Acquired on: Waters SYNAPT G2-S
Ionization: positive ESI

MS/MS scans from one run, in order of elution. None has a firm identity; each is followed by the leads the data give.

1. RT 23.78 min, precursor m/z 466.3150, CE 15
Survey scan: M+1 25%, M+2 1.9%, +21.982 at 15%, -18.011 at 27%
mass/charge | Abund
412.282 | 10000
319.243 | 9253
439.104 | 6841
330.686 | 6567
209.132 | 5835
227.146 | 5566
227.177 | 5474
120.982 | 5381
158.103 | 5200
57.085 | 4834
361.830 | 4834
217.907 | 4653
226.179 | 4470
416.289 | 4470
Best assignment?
[M+H]+ of C26H43NO6; a weak lead is glycocholic acid, CC(CCC(=O)NCC(=O)O)C1CCC2C3C(O)CC4CC(O)CCC4(C)C3CC(O)C12C or something close to it. Some main peaks are unassigned, so the spectrum may be mixed.

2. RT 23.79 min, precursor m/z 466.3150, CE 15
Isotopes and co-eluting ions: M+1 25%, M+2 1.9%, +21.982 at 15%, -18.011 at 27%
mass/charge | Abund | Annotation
412.285 | 10000 | C26H38NO3+ (3 H2O lost)
337.252 | 6611 | C24H33O+ (C2H11NO5 lost)
209.134 | 5059 | C16H17+
412.277 | 5039 | 
158.080 | 4736 | C7H12NO3+
110.922 | 4358 | 
225.164 | 4304 | C17H21+
281.220 | 3713 | 
167.086 | 2798 | C13H11+
131.083 | 2206 | C10H11+
338.257 | 2206 | 
191.141 | 2098 | C13H19O+
319.248 | 2045 | C17H35O5+ (C9H9NO lost)
330.884 | 1991 | 
Identity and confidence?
[M+H]+ of C26H43NO6; a weak lead is glycocholic acid, CC(CCC(=O)NCC(=O)O)C1CCC2C3C(O)CC4CC(O)CCC4(C)C3CC(O)C12C or something close to it.
Possible structures for C26H43NO6 [M+H]+ (probability): CC(CCC(=O)NCC(=O)O)C1CCC2C3(O)CCC4CC(O)CCC4(C)C3CC(O)C12C (0.04); CC(CCC(=O)NCC(=O)O)C1CCC2C3CC(O)C4CC(O)CCC4(C)C3CC(O)C12C (0.04); CC(CCC(=O)NCC(=O)O)C1CCC2C3CC(O)C4C(O)CCCC4(C)C3CC(O)C12C (0.04); glycocholic acid, CC(CCC(=O)NCC(=O)O)C1CCC2C3C(O)CC4CC(O)CCC4(C)C3CC(O)C12C (0.04); none of these (0.84)

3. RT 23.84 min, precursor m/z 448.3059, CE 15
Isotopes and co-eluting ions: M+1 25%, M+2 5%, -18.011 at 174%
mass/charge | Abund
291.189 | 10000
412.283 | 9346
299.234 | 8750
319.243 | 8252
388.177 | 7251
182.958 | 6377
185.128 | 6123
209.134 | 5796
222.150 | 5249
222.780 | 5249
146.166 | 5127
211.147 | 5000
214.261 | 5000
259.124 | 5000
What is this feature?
Tentative composition C26H42NO5+. Some main peaks are unassigned, so the spectrum may be mixed.

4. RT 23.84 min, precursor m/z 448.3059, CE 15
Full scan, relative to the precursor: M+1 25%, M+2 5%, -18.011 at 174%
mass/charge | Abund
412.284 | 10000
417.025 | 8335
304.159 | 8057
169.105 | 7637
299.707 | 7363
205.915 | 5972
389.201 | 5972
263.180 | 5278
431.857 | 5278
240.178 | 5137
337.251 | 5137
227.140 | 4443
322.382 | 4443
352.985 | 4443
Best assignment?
Tentative composition C26H42NO5+. Some main peaks are unassigned, so the spectrum may be mixed.

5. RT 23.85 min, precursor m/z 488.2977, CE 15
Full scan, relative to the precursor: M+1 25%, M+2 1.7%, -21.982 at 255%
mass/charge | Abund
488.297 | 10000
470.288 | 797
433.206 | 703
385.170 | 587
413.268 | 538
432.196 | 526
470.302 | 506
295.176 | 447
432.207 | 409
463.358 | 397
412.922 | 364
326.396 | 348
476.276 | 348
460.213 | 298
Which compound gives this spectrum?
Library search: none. No formula scored well. Losses from the precursor: H2O to 470.288, C2H5NO2 to 413.268.

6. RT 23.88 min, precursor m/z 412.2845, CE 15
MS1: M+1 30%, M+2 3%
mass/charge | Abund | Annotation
337.252 | 10000 | C24H33O+ (C2H5NO2 lost)
105.070 | 7275 | C8H9+
155.086 | 5249 | C12H11+
158.081 | 3999 | C7H12NO3+
145.100 | 3750 | C11H13+
203.146 | 3625 | 
412.284 | 3438 | C26H38NO3+ precursor
319.240 | 3313 | C24H31+ (C2H7NO3 lost)
199.148 | 3125 | C15H19+
225.163 | 3125 | C17H21+ (C9H17NO3 lost)
336.125 | 3125 | 
127.003 | 3000 | 
129.070 | 2937 | C10H9+
228.186 | 2812 | 
What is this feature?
Tentative composition C26H38NO3+. Another ion of the same compound would help confirm this.

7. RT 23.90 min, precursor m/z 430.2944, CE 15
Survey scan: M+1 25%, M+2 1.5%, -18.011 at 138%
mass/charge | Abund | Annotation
337.250 | 10000 | C24H33O+ (C2H7NO3 lost)
319.241 | 7275 | C24H31+ (C2H9NO4 lost)
209.134 | 5352 | C16H17+
412.288 | 4143 | C26H38NO3+ (H2O lost)
320.253 | 3696 | 
413.283 | 3286 | 
143.085 | 3110 | C11H11+
136.972 | 2993 | 
147.119 | 2639 | 
244.749 | 2406 | 
365.451 | 2406 | 
212.153 | 2112 | 
430.295 | 2053 | C26H40NO4+ precursor
412.277 | 2017 | 
Annotation?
Tentative composition C26H40NO4+.

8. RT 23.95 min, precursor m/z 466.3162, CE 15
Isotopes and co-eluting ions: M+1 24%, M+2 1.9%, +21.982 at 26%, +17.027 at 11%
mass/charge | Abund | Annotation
412.286 | 10000 | C26H38NO3+ (3 H2O lost)
337.254 | 3577 | 
323.377 | 2450 | 
209.133 | 2422 | C16H17+
183.118 | 2400 | C14H15+
211.147 | 2366 | C16H19+
349.986 | 1915 | 
372.170 | 1915 | 
434.450 | 1887 | 
227.143 | 1859 | C16H19O+
251.917 | 1859 | 
119.086 | 1633 | C9H11+
382.653 | 1605 | 
319.248 | 1600 | C17H35O5+ (C9H9NO lost)
Best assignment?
Tentative composition C26H44NO6+. Likely class: Steroids and steroid derivatives.

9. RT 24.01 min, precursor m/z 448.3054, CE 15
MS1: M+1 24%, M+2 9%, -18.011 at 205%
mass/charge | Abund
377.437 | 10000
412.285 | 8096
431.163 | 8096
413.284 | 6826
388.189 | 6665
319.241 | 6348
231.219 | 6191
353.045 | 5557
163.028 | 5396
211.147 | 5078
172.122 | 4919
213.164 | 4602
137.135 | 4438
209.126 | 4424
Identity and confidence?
Tentative composition C26H42NO5+. Some main peaks are unassigned, so the spectrum may be mixed.

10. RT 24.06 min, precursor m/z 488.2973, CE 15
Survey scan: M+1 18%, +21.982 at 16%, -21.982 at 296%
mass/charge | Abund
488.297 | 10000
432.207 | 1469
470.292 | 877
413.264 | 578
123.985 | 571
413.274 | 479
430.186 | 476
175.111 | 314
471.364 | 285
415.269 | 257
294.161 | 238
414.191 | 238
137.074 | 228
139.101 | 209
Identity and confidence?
Tentative composition C26H43NNaO6+. Another ion of the same compound would help confirm this.

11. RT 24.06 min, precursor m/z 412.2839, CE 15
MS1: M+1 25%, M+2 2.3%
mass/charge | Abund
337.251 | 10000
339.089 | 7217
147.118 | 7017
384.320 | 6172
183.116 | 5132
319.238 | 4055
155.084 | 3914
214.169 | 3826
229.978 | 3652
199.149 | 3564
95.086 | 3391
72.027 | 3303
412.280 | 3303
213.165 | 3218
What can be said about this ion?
Tentative composition C26H38NO3+. May be an in-source fragment. Some main peaks are unassigned, so the spectrum may be mixed.

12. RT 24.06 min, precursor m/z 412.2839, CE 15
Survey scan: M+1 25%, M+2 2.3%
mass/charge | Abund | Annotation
209.133 | 10000 | C16H17+
158.083 | 4763 | 
164.060 | 4084 | 
337.252 | 3923 | C24H33O+ (C2H5NO2 lost)
145.099 | 3718 | C11H13+
319.241 | 3665 | C24H31+ (C2H7NO3 lost)
183.115 | 3567 | C14H15+
412.286 | 3167 | C26H38NO3+ precursor
249.166 | 2827 | 
213.164 | 2776 | C16H21+ (C10H17NO3 lost)
98.097 | 2722 | C6H12N+
105.071 | 2461 | C8H9+
109.103 | 2461 | 
251.179 | 2461 | C19H23+ (C7H15NO3 lost)
Identity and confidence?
Tentative composition C26H38NO3+. May be an in-source fragment.

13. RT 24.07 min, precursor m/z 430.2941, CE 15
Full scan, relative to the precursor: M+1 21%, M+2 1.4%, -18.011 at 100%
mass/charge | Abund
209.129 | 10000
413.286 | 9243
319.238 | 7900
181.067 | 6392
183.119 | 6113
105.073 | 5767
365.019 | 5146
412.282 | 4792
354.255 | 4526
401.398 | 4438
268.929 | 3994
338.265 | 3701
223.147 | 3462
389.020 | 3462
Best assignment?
Tentative composition C26H40NO4+. A better scan would help confirm this. Some main peaks are unassigned, so the spectrum may be mixed.

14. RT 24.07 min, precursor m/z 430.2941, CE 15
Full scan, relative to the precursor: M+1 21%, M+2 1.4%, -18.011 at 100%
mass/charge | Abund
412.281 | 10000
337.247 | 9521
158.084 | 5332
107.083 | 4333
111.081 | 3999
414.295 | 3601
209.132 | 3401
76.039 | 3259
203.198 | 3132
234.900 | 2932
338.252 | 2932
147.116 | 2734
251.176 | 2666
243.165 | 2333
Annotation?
Tentative composition C26H40NO4+. A better scan would help confirm this. Some main peaks are unassigned, so the spectrum may be mixed.

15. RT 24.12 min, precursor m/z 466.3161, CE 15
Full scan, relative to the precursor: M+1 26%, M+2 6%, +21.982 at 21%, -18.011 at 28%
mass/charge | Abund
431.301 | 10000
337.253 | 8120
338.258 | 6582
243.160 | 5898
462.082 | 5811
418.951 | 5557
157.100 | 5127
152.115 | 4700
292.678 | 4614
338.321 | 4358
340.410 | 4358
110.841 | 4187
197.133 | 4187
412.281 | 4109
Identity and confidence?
Tentative composition C26H44NO6+. A better scan would help confirm this. Some main peaks are unassigned, so the spectrum may be mixed.

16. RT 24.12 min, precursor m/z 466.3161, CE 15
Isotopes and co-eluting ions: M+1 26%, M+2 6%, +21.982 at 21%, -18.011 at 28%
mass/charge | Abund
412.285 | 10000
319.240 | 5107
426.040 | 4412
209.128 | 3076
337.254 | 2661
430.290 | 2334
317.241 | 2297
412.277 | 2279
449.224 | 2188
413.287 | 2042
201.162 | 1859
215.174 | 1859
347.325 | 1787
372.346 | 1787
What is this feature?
Tentative composition C26H44NO6+.

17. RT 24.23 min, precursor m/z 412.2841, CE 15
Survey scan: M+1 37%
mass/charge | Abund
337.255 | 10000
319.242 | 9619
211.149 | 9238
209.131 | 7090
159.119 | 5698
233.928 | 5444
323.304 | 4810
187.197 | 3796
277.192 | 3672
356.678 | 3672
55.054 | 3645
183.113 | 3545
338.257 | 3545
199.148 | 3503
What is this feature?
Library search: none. No formula scored well. Losses from the precursor: C2H5NO2 to 337.255.

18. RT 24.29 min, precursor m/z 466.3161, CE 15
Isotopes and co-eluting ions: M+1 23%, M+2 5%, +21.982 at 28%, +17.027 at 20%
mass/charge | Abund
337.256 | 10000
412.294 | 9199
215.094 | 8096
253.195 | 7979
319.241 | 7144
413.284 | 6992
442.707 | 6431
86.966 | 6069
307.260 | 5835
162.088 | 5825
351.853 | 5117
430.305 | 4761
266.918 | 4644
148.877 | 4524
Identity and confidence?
Tentative composition C26H44NO6+. A better scan would help confirm this. Some main peaks are unassigned, so the spectrum may be mixed.

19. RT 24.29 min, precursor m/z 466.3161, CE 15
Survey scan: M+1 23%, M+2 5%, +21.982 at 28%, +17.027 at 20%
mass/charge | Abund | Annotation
319.241 | 10000 | C24H31+ (C2H13NO6 lost)
199.147 | 9229 | C15H19+
412.282 | 7949 | C26H38NO3+ (3 H2O lost)
173.099 | 4231 | 
165.127 | 3845 | C11H17O+
309.223 | 3845 | C15H33O6+ (C11H11N lost)
107.085 | 3828 | C8H11+
367.939 | 3718 | 
230.231 | 3713 | 
253.195 | 3462 | C19H25+
257.146 | 3462 | 
241.196 | 2949 | C18H25+
285.004 | 2949 | 
425.210 | 2949 | 
Best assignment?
Tentative composition C26H44NO6+. Likely class: Steroids and steroid derivatives.

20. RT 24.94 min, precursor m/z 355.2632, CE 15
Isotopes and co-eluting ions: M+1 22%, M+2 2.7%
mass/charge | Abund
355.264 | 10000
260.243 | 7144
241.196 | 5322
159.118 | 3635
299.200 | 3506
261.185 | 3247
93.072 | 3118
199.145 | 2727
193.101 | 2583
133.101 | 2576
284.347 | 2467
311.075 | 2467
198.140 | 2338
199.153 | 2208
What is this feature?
Tentative composition C24H35O2+. The call may need more than this one scan.
